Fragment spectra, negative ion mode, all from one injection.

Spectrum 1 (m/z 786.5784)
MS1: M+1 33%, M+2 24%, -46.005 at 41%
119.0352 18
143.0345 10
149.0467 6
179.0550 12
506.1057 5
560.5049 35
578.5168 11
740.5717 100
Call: Composition C43H80NO11-; not identified further. Eluted at 525 s. CE 30.

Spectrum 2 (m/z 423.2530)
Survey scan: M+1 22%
167.0113 6 C4H8O5P-
255.2332 100 C16H31O2-
Call: Tentatively CCCCCCCCCCCCCCCC(=O)OCC(O)COP(=O)(O)OC or a related isomer (C20H41O7P, [M-H]-). Class: Glycerophospholipids. Eluted at 527 s. CE 30.
Chance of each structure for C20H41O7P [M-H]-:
- 55% CCCCCCCCCCCCCCCC(=O)OCC(O)COP(=O)(O)OC
- 4% CCCCCCCCCCCCCCCC(=O)OC(CO)COP(=O)(O)OC (in silico)
- 4% (2-methoxy-3-phosphonooxypropyl) hexadecanoate, CCCCCCCCCCCCCCCC(=O)OCC(COP(=O)(O)O)OC
- 37% other

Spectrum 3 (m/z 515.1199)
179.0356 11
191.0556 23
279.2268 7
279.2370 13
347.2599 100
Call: Composition C25H23O12-; not identified further. Some main peaks are unassigned, so the spectrum may be mixed. The spectrum may be mixed. Eluted at 532 s. CE 30.

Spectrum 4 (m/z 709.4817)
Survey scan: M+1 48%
279.2337 100 C18H31O2-
447.2535 5 C22H40O7P-
709.4860 9 precursor
Call: Likely CCCCCC=CCC=CCCCCCCCC(=O)OCC(COP(=O)(O)OC)OC(=O)CCCCCCCC=CCC=CCCCCC or a close isomer (C40H71O8P, [M-H]-). Class: Glycerophospholipids. Eluted at 535 s. CE 30.
Chance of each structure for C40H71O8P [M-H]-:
- 11% CCCCC=CCC=CCCCCCCCC(=O)OCC(COP(=O)(O)OCC)OC(=O)CCCCCCCC=CCC=CCCCCC
- 9% CCCCCC=CCC=CCCCCCCCC(=O)OCC(COP(=O)(O)OC)OC(=O)CCCCCCCC=CCC=CCCCCC
- 5% CCCC=CCC=CCCCCCCCC(=O)OCC(COP(=O)(O)OCCC)OC(=O)CCCCCCCC=CCC=CCCCCC
- 75% other

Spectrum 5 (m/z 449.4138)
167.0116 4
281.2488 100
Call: Ranked ion formulas (unconfirmed): C28H53N2O2- (62% of fragment height). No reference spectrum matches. The spectrum may be mixed. Eluted at 535 s. CE 30.

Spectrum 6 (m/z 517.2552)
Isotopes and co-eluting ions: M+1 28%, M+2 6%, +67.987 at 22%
167.0105 8
281.2486 100 C18H33O2-
449.2694 4
Call: C23H43NaO9P-; most likely C22H43O7P as [M-H+HCOONa]-. No structure assigned. This ion alone may not settle the call. Eluted at 535 s. CE 30.

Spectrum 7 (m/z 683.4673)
255.2336 59 C16H31O2-
277.2161 100 C18H29O2-
279.2350 44
447.2509 35 C22H40O7P-
Call: C38H68O8P-; most likely C38H69O8P as [M-H]-. No structure assigned. Class: Glycerophospholipids. Eluted at 539 s. CE 30.
Chance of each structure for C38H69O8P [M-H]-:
- 28% CCC=CCC=CCC=CCCCCCCCC(=O)OC(COC(=O)CCCCCCCCCCCCCCC)COP(=O)(O)OC
- 4% CCC=CCC=CCC=CCCCCCCCC(=O)OCC(COP(=O)(O)OC)OC(=O)CCCCCCCCCCCCCCC (in silico)
- 68% other

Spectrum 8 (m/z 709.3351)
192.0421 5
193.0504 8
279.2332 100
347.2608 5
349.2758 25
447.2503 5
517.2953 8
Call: Ranked ion formulas (unconfirmed): C38H49N2O11- (92% of fragment height). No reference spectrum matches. The spectrum may be mixed. Eluted at 542 s. CE 30.

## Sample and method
Source: Ipomoea batatas
MS platform: Shimadzu LCMS-9030
Method: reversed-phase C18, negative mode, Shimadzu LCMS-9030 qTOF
Strain: Bellevue
Material: leaves
Extract: 80% methanol
Run details: number: 2; sample source: leaves Biological Replication
Data set: Metabolomic profiles of sweet potato (Ipomoea batatas) cultivars: Insights into biochemical differences
